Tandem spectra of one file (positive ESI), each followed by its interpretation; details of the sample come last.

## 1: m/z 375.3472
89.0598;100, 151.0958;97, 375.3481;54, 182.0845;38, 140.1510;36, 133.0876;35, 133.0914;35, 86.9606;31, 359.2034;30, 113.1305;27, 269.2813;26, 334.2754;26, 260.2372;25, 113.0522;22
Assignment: [M+H]+ of C22H46O4; a weak lead is 2-[2-(2-hexadecoxyethoxy)ethoxy]ethanol, CCCCCCCCCCCCCCCCOCCOCCOCCO or something close to it. Retention time: 473 s.

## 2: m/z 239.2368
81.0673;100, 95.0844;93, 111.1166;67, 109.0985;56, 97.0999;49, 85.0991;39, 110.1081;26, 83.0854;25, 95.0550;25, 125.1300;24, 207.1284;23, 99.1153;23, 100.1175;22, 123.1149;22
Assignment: The ion is C16H31O+. This scan alone may not settle the call. Some main peaks are unassigned, so the spectrum may be mixed. Retention time: 474 s.

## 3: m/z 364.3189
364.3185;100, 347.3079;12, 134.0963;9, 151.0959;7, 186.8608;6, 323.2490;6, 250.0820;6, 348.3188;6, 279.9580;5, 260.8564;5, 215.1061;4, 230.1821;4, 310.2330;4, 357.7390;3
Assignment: The ion is C21H43NNaO2+. This ion alone may not settle the call. Retention time: 475 s.

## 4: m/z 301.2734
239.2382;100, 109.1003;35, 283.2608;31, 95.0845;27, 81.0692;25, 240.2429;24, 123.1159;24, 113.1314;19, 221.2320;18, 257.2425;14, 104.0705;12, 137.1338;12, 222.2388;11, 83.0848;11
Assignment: [M+H]+ of C18H36O3; a weak lead is 2-Hydroxyethyl palmitate, CCCCCCCCCCCCCCCC(=O)OCCO or something close to it. Estimated probability 0.63. Retention time: 477 s.
Ranked candidates for C18H36O3 [M+H]+: 2-Hydroxyethyl palmitate, CCCCCCCCCCCCCCCC(=O)OCCO (63%); not listed (37%)
Fragment ions: m/z 283.2608 C18H35O2+ loss of H2O; m/z 239.2382 C16H31O+ loss of C2H6O2; m/z 123.1159 C9H15+ loss of C9H22O3; m/z 113.1314 C8H17+ loss of C10H20O3; m/z 109.1003 C8H13+ loss of C10H24O3; m/z 95.0845 C7H11+; m/z 83.0848 C6H11+; m/z 81.0692 C6H9+

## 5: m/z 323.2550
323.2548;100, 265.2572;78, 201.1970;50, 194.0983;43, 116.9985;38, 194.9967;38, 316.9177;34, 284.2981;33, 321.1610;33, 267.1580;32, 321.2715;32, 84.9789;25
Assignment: The ion is C18H36NaO3+. This ion alone may not settle the call. Some main peaks are unassigned, so the spectrum may be mixed. Retention time: 479 s.

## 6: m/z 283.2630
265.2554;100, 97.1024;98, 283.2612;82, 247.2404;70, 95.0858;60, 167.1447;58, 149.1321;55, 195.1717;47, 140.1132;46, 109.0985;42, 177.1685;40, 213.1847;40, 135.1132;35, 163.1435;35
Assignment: The ion is C18H35O2+. Some main peaks are unassigned, so the spectrum may be mixed. Retention time: 481 s.

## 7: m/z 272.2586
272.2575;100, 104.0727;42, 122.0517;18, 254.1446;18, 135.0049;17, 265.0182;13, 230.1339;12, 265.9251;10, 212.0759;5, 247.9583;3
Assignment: Tentative composition C16H34NO2+. Retention time: 491 s.

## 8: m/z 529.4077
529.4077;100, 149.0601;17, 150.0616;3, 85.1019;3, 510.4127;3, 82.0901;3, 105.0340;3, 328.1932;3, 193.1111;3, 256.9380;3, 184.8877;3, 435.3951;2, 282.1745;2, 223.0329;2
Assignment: The ion is C28H58NaO7+. This ion alone may not settle the call. Retention time: 495 s.

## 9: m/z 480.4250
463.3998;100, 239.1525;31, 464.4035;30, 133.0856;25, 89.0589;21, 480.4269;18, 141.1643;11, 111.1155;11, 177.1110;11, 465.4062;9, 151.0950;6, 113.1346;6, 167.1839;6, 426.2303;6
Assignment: C26H58NO6+; most likely C26H54O6 as [M+NH4]+. No structure assigned. Estimated probability 0.90. Retention time: 497 s.
Ranked candidates for C26H54O6 [M+NH4]+: 2-[2-[2-[2-(2-hexadecoxyethoxy)ethoxy]ethoxy]ethoxy]ethanol, CCCCCCCCCCCCCCCCOCCOCCOCCOCCOCCO (46%); not listed (54%)
Fragment ions: m/z 480.4269 C26H58NO6+ (precursor); m/z 463.3998 C26H55O6+ loss of NH3; m/z 151.0950 C6H15O4+; m/z 141.1643 C10H21+; m/z 111.1155 C8H15+

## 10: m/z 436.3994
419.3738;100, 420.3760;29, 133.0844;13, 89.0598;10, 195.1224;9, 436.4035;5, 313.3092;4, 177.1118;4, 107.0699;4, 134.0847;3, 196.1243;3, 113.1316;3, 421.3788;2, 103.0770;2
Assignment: [M+NH4]+ of C24H50O5; a weak lead is 2-[2-[2-(2-hexadecoxyethoxy)ethoxy]ethoxy]ethanol, CCCCCCCCCCCCCCCCOCCOCCOCCOCCO or something close to it. Estimated probability 0.52. Retention time: 499 s.
Ranked candidates for C24H50O5 [M+NH4]+: 2-[2-[2-(2-hexadecoxyethoxy)ethoxy]ethoxy]ethanol, CCCCCCCCCCCCCCCCOCCOCCOCCOCCO (52%); not listed (48%)
Fragment ions: m/z 436.4035 C24H54NO5+ (precursor); m/z 419.3738 C24H51O5+ loss of NH3; m/z 195.1224 C8H19O5+

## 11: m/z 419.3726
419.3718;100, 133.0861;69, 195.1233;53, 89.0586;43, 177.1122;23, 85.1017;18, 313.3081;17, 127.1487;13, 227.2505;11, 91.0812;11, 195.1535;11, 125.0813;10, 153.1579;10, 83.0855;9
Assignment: C24H51O5+; most likely C24H50O5 as [M+H]+. No structure assigned. This scan alone may not settle the call. Estimated probability 0.75. Retention time: 499 s.
Ranked candidates for C24H50O5 [M+H]+: 2-[2-[2-(2-hexadecoxyethoxy)ethoxy]ethoxy]ethanol, CCCCCCCCCCCCCCCCOCCOCCOCCOCCO (28%); 1-[2-[2-[2-(2-hexoxyethoxy)ethoxy]ethoxy]ethoxy]decane, CCCCCCCCCCOCCOCCOCCOCCOCCCCCC (4%); 1-[2-[2-[2-(2-octoxyethoxy)ethoxy]ethoxy]ethoxy]octane, CCCCCCCCOCCOCCOCCOCCOCCCCCCCC (3%); 1-[2-[2-(2-hydroxyethoxy)ethoxy]ethoxy]octadecan-2-ol, CCCCCCCCCCCCCCCCC(O)COCCOCCOCCO (3%); not listed (62%)
Fragment ions: m/z 419.3718 C24H51O5+ (precursor); m/z 313.3081 C20H41O2+ loss of C4H10O3; m/z 195.1233 C8H19O5+; m/z 127.1487 C9H19+; m/z 85.1017 C6H13+; m/z 83.0855 C6H11+

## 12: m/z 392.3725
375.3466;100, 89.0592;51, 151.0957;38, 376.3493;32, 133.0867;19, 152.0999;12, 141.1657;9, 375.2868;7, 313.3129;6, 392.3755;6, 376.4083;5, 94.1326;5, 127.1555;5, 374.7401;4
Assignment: Tentative composition C22H50NO4+. This ion alone may not settle the call. Estimated probability 0.78. Retention time: 499 s.
Fragment ions: m/z 392.3755 C22H50NO4+ (precursor); m/z 375.3466 C22H47O4+ loss of NH3; m/z 151.0957 C6H15O4+

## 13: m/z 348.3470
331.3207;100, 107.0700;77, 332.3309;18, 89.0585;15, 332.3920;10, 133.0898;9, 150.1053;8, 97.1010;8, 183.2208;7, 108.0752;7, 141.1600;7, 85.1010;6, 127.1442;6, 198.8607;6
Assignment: C20H46NO3+; most likely C20H42O3 as [M+NH4]+. No structure assigned. Estimated probability 0.89. Retention time: 502 s.
Ranked candidates for C20H42O3 [M+NH4]+: 2-(2-hexadecoxyethoxy)ethanol, CCCCCCCCCCCCCCCCOCCOCCO (34%); CC(C)CCCCCCCCCCCCCOCCOCCO (in silico) (3%); not listed (63%)
Fragment ions: m/z 331.3207 C20H43O3+ loss of NH3; m/z 107.0700 C4H11O3+; m/z 97.1010 C7H13+; m/z 85.1010 C6H13+

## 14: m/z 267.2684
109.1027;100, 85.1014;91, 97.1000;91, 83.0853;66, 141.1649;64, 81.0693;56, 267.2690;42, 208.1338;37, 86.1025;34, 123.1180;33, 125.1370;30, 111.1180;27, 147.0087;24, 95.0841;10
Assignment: The ion is C18H35O+. Possibly formed in the source. Estimated probability 1.00. Retention time: 510 s.
Fragment ions: m/z 267.2690 C18H35O+ (precursor); m/z 141.1649 C10H21+ loss of C8H14O; m/z 123.1180 C9H15+ loss of C9H20O; m/z 111.1180 C8H15+ loss of C10H20O; m/z 97.1000 C7H13+ loss of C11H22O; m/z 95.0841 C7H11+ loss of C11H24O; m/z 85.1014 C6H13+ loss of C12H22O; m/z 83.0853 C6H11+ loss of C12H24O; m/z 81.0693 C6H9+ loss of C12H26O

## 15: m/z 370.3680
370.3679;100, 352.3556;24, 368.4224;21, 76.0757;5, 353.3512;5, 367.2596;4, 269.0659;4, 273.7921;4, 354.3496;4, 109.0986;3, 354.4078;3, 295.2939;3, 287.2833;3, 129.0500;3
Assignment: Tentative composition C23H48NO2+. Retention time: 511 s.

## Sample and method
Source given for the study: Homo sapiens
Acquired on: maXis
Study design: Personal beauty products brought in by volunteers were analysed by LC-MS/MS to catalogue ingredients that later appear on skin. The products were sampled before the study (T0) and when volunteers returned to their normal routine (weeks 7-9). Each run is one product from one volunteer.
Preparation in this study: Products extracted in 50:50 ethanol/water, dried, resuspended with internal standards (fluconazole, amitriptyline); UPLC C18 column, maXis Q-TOF, positive ESI, data-dependent MS/MS, m/z 80-2000.
Method: UPLC-Q-TOF maXis positive mode
Material: personal beauty product
Project: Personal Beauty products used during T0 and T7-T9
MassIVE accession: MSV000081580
